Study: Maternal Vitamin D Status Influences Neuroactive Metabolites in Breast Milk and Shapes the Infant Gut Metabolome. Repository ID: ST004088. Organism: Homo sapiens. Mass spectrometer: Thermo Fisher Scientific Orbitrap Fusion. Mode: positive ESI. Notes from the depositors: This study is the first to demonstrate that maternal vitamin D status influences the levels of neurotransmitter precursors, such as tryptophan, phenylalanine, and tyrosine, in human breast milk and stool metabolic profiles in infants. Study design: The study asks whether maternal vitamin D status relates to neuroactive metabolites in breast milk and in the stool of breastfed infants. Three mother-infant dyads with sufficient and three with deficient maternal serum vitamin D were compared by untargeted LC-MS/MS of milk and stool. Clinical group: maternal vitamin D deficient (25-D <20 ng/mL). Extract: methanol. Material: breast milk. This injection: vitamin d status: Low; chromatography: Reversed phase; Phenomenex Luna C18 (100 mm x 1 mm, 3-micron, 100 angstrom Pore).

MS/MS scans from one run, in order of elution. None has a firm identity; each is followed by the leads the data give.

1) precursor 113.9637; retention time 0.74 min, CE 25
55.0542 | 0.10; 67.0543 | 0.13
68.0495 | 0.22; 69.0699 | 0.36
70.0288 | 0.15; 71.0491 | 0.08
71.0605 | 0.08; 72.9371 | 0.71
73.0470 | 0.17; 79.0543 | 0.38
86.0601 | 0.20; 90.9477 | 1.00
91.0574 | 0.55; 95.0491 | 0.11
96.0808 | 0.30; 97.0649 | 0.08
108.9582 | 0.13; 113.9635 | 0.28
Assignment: Not annotated.

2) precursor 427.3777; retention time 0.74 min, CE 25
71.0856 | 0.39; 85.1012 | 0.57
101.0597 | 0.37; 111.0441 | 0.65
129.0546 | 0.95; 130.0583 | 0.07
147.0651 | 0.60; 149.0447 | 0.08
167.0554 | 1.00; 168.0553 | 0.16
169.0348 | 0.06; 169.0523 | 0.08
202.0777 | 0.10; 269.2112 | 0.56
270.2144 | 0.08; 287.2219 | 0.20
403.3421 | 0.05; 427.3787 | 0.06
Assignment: Likely formula C26H50O4 ([M+H]+, ion C26H51O4+). Likely class: Fatty Acyls. Estimated probability 0.99.
Annotated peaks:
427.3787 C26H51O4+ (precursor)
287.2219 C16H31O4+
269.2112 C16H29O3+
147.0651 C6H11O4+
129.0546 C6H9O3+
111.0441 C6H7O2+
101.0597 C5H9O2+
85.1012 C6H13+
71.0856 C5H11+
Possible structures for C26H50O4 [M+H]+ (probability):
bis(8-methylnonyl) hexanedioate, CC(C)CCCCCCCOC(=O)CCCCC(=O)OCCCCCCCC(C)C, p=0.21
didecyl hexanedioate, CCCCCCCCCCOC(=O)CCCCC(=O)OCCCCCCCCCC, p=0.05
CC(C)CCCC(C)CCOC(=O)CCCCC(=O)OCCC(C)CCCC(C)C (in silico), p=0.04
bis(5-methyl-2-propan-2-ylhexyl) hexanedioate, CC(C)CCC(COC(=O)CCCCC(=O)OCC(CCC(C)C)C(C)C)C(C)C, p=0.04
bis(2-ethyloctyl) hexanedioate, CCCCCCC(CC)COC(=O)CCCCC(=O)OCC(CC)CCCCCC, p=0.04
not listed, p=0.62

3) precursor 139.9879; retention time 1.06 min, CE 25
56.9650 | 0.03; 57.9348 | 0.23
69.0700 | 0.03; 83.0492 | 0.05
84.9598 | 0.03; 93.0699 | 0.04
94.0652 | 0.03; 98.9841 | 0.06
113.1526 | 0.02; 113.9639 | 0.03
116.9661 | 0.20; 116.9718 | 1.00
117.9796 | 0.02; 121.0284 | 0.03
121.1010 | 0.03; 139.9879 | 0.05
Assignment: Likely inorganic or metal-containing ion. Estimated probability 0.80.

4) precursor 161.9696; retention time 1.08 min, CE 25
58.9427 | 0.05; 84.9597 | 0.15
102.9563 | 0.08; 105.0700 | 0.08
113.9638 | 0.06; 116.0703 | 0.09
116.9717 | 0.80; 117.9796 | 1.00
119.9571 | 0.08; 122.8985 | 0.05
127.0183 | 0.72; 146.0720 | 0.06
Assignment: Likely inorganic or metal-containing ion. Estimated probability 0.80.

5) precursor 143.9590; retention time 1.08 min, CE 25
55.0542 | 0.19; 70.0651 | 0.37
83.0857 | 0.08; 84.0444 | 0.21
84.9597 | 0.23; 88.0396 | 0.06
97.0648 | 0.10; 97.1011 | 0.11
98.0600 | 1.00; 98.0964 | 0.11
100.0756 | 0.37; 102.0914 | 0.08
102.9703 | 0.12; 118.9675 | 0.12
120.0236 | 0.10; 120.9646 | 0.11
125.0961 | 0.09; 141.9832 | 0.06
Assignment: Unknown. The spectrum may be mixed.

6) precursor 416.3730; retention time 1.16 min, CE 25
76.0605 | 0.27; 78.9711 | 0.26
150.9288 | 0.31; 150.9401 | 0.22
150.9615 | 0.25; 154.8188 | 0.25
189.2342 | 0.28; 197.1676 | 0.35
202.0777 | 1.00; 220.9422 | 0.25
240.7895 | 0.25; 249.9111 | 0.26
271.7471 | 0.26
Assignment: Ion formula probably C24H50NO4+. Some main peaks are unassigned, so the spectrum may be mixed.

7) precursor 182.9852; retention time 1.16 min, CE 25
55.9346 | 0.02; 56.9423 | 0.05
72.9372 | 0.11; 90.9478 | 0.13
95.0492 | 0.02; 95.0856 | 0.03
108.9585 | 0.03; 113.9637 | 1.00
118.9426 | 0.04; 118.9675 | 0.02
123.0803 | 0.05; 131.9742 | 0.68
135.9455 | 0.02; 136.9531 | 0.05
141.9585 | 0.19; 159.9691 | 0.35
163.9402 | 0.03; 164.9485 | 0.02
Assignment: Likely inorganic or metal-containing ion. Estimated probability 0.80.

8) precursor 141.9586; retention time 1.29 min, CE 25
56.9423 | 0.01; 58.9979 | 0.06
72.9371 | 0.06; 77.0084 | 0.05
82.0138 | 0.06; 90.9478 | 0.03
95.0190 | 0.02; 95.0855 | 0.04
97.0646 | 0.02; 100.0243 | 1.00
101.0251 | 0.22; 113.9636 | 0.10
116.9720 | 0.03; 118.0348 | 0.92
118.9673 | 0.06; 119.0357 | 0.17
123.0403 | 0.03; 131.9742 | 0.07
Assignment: Likely inorganic or metal-containing ion. A better scan would help confirm this. Estimated probability 0.78.

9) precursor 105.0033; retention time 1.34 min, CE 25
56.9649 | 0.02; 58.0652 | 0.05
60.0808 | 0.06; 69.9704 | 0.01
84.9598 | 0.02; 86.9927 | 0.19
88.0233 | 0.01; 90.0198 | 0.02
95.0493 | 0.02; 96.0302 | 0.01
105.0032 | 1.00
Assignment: Neutral losses: H2O to 86.9927.

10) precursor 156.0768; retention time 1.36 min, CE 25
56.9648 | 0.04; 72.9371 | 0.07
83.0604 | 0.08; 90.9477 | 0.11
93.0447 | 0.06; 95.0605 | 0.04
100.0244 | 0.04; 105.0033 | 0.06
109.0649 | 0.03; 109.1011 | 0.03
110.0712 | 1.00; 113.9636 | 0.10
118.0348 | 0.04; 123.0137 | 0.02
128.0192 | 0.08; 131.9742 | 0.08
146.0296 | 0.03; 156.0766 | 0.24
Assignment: [M+H]+ of C6H9N3O2; probably histidine, NC(Cc1c[nH]cn1)C(=O)O or a near isomer. Likely class: Carboxylic acids and derivatives. Estimated probability 0.79.
Annotated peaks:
156.0766 C6H10N3O2+ (precursor)
110.0712 C5H8N3+ (loss of CH2O2)
95.0605 C5H7N2+ (loss of CH3NO2)
93.0447 C5H5N2+ (loss of CH5NO2)
83.0604 C4H7N2+ (loss of C2H3NO2)
Possible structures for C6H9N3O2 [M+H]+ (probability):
histidine, NC(Cc1c[nH]cn1)C(=O)O, p=0.44
not listed, p=0.56

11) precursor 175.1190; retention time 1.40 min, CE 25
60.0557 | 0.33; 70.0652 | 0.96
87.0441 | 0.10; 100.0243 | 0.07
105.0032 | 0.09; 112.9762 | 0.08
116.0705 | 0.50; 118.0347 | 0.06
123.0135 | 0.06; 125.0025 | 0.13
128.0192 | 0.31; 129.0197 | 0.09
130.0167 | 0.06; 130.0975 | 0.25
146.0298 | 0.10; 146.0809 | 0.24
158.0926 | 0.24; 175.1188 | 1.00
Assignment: Tentatively Arginine, NC(N)=NCCCC(N)C(=O)O or a related isomer (C6H14N4O2, [M+H]+). Likely class: Carboxylic acids and derivatives. Estimated probability 0.60.
Annotated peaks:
175.1188 C6H15N4O2+ (precursor)
158.0926 C6H12N3O2+ (loss of NH3)
130.0975 C5H12N3O+ (loss of CH3NO)
116.0705 C5H10NO2+ (loss of CH5N3)
87.0441 C4H7O2+ (loss of C2H8N4)
70.0652 C4H8N+
Possible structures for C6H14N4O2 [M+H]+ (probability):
Arginine, NC(N)=NCCCC(N)C(=O)O, p=0.39
not listed, p=0.61

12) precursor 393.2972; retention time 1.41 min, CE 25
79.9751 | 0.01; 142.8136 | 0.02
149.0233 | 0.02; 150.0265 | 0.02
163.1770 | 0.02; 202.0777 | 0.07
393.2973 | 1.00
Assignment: Ion formula C22H42NaO4+; adduct and structure open. A better scan would help confirm this.

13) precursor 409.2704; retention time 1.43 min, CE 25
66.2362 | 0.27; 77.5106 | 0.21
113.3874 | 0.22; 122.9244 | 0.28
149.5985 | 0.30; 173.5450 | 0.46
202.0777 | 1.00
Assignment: Ion formula probably C22H42KO4+. This ion alone may not settle the call. Some main peaks are unassigned, so the spectrum may be mixed.

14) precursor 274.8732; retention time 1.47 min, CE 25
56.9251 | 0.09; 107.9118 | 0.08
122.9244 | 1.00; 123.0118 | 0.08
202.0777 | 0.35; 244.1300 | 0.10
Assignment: Likely inorganic or metal-containing ion. A better scan would help confirm this. Estimated probability 0.78.

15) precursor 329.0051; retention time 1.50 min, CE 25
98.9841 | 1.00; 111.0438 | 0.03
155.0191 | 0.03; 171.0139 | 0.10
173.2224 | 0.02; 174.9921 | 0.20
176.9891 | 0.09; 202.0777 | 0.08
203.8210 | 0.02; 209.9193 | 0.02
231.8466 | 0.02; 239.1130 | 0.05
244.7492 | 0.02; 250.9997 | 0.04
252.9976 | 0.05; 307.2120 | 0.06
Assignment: Ion formula probably C9H19Cl3O4P+. The selected precursor is its M+2 isotope peak. Estimated probability 0.77.

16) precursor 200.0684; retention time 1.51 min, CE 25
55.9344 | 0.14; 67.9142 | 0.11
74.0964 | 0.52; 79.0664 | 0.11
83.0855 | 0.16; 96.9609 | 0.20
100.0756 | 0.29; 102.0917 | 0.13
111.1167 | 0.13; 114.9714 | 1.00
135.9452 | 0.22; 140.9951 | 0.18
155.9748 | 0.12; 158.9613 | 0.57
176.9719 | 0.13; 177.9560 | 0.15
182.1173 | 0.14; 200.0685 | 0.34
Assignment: Ion formula C7H15KNO3+; adduct and structure open. This ion alone may not settle the call. Some main peaks are unassigned, so the spectrum may be mixed.

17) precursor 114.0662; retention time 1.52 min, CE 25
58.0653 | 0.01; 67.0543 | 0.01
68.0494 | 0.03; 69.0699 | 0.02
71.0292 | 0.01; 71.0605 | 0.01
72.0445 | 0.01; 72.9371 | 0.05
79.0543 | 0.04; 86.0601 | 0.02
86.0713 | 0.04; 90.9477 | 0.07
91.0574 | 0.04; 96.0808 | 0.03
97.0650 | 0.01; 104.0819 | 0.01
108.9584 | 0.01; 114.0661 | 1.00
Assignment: Likely formula C4H7N3O ([M+H]+, ion C4H8N3O+). The spectrum may be mixed.

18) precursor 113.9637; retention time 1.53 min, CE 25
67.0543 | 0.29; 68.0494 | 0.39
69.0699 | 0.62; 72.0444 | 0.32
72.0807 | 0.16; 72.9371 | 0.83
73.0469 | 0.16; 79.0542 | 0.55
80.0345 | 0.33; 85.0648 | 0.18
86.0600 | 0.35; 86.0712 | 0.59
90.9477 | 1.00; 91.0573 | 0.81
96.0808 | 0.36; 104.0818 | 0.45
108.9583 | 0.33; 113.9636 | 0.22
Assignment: No annotation. The spectrum may be mixed.

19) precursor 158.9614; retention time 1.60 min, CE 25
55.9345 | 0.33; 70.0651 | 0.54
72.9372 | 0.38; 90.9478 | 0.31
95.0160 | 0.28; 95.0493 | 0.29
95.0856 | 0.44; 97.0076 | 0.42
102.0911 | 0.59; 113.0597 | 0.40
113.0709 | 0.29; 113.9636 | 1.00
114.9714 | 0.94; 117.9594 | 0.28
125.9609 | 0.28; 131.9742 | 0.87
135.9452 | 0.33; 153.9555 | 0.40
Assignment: Likely inorganic or metal-containing ion. Estimated probability 0.80.

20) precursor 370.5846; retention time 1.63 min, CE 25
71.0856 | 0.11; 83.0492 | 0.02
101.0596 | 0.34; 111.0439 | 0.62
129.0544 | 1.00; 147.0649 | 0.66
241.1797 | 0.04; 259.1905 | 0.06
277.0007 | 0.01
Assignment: Fragments with one fitting formula: 129.0544 C6H9O3+, 111.0439 C6H7O2+, 101.0596 C5H9O2+, 71.0856 C5H11+. The spectrum may be mixed.

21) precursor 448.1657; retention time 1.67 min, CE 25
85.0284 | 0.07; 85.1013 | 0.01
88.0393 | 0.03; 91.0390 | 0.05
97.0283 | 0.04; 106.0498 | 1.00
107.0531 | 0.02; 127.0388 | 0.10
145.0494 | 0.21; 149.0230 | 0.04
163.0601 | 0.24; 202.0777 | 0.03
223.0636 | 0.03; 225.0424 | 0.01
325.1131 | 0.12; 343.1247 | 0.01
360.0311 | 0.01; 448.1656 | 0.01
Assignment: Candidate ion formulas, none certain: C15H30NO14+ 0.76. Top candidate: [M+NH4]+ of C15H26O14. If C15H30NO14+: assigned ions: 325.1131 C12H21O10+, 163.0601 C6H11O5+, 145.0494 C6H9O4+, 127.0388 C6H7O3+, 97.0283 C5H5O2+, 91.0390 C3H7O3+, 85.0284 C4H5O2+.

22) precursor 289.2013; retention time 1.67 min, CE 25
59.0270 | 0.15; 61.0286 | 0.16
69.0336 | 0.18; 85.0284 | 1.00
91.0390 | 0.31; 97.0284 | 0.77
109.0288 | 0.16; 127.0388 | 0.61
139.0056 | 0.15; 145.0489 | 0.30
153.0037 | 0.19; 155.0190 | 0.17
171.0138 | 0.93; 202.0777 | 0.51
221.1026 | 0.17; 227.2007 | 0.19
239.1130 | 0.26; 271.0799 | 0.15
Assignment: Fragments with one fitting formula: 91.0390 C3H7O3+, 85.0284 C4H5O2+, 69.0336 C4H5O+, 61.0286 C2H5O2+.

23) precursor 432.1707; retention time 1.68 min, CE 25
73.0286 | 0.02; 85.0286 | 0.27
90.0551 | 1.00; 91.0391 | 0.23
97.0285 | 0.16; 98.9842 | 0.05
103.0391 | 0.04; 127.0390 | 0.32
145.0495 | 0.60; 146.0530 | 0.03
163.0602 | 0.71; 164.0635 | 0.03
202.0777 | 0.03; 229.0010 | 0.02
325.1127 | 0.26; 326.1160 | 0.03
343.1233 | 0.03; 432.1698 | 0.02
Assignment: Ion formula probably C15H30NO13+. Estimated probability 0.58.
Annotated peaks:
432.1698 C15H30NO13+ (precursor)
325.1127 C12H21O10+
163.0602 C6H11O5+
145.0495 C6H9O4+
127.0390 C6H7O3+
97.0285 C5H5O2+
91.0391 C3H7O3+
85.0286 C4H5O2+

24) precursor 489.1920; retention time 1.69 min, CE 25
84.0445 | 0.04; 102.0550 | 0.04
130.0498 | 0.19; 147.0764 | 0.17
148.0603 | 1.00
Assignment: Candidate ion formulas, none certain: C17H33N2O14+ 0.90. If C17H33N2O14+: assigned ions: 148.0603 C5H10NO4+, 147.0764 C5H11N2O3+, 130.0498 C5H8NO3+, 102.0550 C4H8NO2+, 84.0445 C4H6NO+.

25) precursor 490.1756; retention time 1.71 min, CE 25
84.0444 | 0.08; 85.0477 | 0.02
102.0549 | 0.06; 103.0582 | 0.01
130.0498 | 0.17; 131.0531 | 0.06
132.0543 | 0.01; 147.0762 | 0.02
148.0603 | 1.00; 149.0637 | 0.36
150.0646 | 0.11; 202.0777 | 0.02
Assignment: Likely magnesium adduct ion: MgC17H30N4O11+. Estimated probability 0.56.
